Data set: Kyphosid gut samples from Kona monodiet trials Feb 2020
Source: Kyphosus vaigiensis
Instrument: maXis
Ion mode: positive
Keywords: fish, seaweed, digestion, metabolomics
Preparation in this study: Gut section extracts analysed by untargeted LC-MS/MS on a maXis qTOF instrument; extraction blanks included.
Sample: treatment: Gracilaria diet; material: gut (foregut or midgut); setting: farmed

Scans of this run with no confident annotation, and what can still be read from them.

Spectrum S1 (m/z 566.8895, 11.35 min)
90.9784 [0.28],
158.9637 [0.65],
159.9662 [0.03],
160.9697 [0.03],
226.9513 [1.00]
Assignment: Reads as inorganic or metal-containing ion. Estimated probability 0.80.

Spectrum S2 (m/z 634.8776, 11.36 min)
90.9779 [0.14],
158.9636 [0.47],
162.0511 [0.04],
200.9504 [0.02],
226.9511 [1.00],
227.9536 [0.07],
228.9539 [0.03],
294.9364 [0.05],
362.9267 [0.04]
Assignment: Reads as inorganic or metal-containing ion. Estimated probability 0.80.

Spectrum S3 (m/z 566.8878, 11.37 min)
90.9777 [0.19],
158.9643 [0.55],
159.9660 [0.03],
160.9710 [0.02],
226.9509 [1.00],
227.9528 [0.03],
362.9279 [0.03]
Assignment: Reads as inorganic or metal-containing ion. Estimated probability 0.80.

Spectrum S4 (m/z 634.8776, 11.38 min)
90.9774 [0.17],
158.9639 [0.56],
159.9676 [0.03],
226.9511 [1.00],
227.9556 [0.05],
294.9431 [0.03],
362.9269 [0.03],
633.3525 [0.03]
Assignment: Reads as inorganic or metal-containing ion. Estimated probability 0.80.

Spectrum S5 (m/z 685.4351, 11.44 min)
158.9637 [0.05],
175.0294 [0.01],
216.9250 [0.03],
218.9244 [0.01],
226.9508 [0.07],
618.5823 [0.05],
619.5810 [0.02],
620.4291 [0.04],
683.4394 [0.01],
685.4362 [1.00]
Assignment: The ion is C42H63NaO4P+. This ion alone may not settle the call.

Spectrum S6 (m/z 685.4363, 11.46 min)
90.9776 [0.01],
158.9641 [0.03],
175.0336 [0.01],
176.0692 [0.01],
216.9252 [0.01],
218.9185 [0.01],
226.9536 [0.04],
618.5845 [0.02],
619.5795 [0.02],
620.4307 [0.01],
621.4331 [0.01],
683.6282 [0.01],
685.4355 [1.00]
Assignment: The ion is C42H63NaO4P+. This ion alone may not settle the call.

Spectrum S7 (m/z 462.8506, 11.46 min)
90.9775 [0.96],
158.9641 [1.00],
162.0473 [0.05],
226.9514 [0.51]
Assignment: Reads as salt cluster ion (C4H8O10Cl2Na6K+). Estimated probability 0.87.

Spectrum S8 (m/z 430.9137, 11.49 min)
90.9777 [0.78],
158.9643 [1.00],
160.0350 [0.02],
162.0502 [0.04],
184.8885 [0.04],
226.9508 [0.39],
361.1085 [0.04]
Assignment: Reads as salt cluster ion (C6H6O12Na7+). Estimated probability 0.84.

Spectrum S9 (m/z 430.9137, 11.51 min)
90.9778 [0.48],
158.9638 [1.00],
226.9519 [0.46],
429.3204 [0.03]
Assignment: Reads as salt cluster ion (C6H6O12Na7+). Estimated probability 0.84.

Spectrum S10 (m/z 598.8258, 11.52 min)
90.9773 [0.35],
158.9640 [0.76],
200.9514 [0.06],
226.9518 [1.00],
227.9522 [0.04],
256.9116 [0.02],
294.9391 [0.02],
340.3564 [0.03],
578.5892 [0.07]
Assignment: Reads as inorganic or metal-containing ion. This scan alone may not settle the call. Estimated probability 0.74.

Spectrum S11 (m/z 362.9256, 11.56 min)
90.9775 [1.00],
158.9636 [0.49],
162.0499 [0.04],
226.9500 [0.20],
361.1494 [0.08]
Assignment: Reads as inorganic or metal-containing ion. Estimated probability 0.80.

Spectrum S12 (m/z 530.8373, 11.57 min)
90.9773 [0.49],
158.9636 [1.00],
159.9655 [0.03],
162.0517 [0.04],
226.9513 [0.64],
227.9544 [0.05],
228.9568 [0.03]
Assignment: Reads as salt cluster ion (C5H9O12Cl2Na7K+). Estimated probability 0.85.

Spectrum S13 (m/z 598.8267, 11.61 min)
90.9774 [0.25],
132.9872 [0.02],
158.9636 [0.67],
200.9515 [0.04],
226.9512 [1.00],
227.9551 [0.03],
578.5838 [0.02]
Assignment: Reads as inorganic or metal-containing ion. This scan alone may not settle the call. Estimated probability 0.78.

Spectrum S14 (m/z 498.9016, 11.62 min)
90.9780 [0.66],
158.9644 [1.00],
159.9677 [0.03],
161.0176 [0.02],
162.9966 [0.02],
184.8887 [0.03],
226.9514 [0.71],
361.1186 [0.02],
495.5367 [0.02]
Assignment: Reads as salt cluster ion (C7H3O10F6Na6+). Estimated probability 0.96.

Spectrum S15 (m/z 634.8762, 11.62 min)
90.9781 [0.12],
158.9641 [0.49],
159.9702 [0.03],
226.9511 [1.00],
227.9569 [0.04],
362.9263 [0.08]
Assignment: Reads as inorganic or metal-containing ion. Estimated probability 0.80.
